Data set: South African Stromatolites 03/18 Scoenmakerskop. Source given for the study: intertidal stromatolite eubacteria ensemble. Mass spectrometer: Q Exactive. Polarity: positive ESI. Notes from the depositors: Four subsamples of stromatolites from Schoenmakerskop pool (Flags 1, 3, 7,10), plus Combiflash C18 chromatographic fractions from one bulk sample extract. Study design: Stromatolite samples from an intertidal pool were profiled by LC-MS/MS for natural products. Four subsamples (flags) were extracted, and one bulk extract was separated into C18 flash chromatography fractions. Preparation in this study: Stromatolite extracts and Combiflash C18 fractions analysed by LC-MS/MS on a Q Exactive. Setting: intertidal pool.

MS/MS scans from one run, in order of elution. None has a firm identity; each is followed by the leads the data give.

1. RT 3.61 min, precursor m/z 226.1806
81.0702;18 "C6H9+ (loss of C7H15NO2)"
83.0858;19 "C6H11+ (loss of C7H13NO2)"
84.9599;67
93.0700;11 "C7H9+ (loss of C6H15NO2)"
95.0856;21 "C7H11+ (loss of C6H13NO2)"
97.0649;6 "C6H9O+ (loss of C7H15NO)"
97.1013;13 "C7H13+ (loss of C6H11NO2)"
100.0759;6 "C5H10NO+ (loss of C8H14O)"
102.9704;10
107.0856;14 "C8H11+ (loss of C5H13NO2)"
109.1013;4 "C8H13+ (loss of C5H11NO2)"
110.0965;6 "C7H12N+ (loss of C6H12O2)"
111.0805;6 "C7H11O+ (loss of C6H13NO)"
114.0914;6 "C6H12NO+ (loss of C7H12O)"
116.0023;5
120.9808;4
121.1012;20 "C9H13+ (loss of C4H11NO2)"
124.1120;7 "C8H14N+ (loss of C5H10O2)"
131.0856;4
134.0129;5
138.1277;14 "C9H16N+ (loss of C4H8O2)"
143.9968;34
162.0076;100
163.1482;30 "C12H19+ (loss of CH5NO2)"
166.1226;5 "C10H16NO+ (loss of C3H8O)"
173.1326;7 "C13H17+ (loss of 2 H2O + NH3)"
180.0178;9
180.1749;65 "C12H22N+ (loss of CH2O2)"
181.1591;9 "C12H21O+ (loss of CH3NO)"
185.0233;5
190.1592;5 "C13H20N+ (loss of 2 H2O)"
194.1178;7
198.1489;5 "C11H20NO2+ (loss of C2H4)"
198.1852;8 "C12H24NO+ (loss of CO)"
208.1694;5 "C13H22NO+ (loss of H2O)"
226.1805;87 "precursor"
Interpretation: Tentative composition C13H24NO2+.

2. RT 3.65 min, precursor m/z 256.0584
84.9598;4
89.0599;1
105.0336;12 "C7H5O+ (loss of C5H6NNaO3)"
108.8552;1
117.0913;2
122.9260;1
133.0853;1
149.8700;1
158.9285;2
163.0755;24 "C10H11O2+ (loss of C2NNaO2)"
176.9385;3
179.1066;1
186.9230;1
194.9496;2
204.9334;3
210.1855;4
214.9198;1
232.9289;7
238.1808;2
239.1283;1
239.1500;2
250.9389;7
256.0583;100 "precursor"
Interpretation: Tentative composition C12H11NNaO4+.

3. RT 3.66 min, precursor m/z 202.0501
83.0862;2
114.0340;8
123.1170;3
167.1435;5
185.1542;2
188.0344;100 "C10H6NO3+ (loss of CH2)"
202.0499;46 "precursor"
Interpretation: Tentative composition C11H8NO3+.
Candidates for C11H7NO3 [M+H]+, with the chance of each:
- methyl 3-(1,3-benzoxazol-5-yl)prop-2-ynoate, COC(=O)C#Cc1ccc2ocnc2c1 (0.11)
- methyl 7-cyano-1-benzofuran-2-carboxylate, COC(=O)c1cc2cccc(C#N)c2o1 (0.05)
- methyl 3-(3-cyano-4-hydroxyphenyl)prop-2-ynoate, COC(=O)C#Cc1ccc(O)c(C#N)c1 (0.05)
- other (0.79)
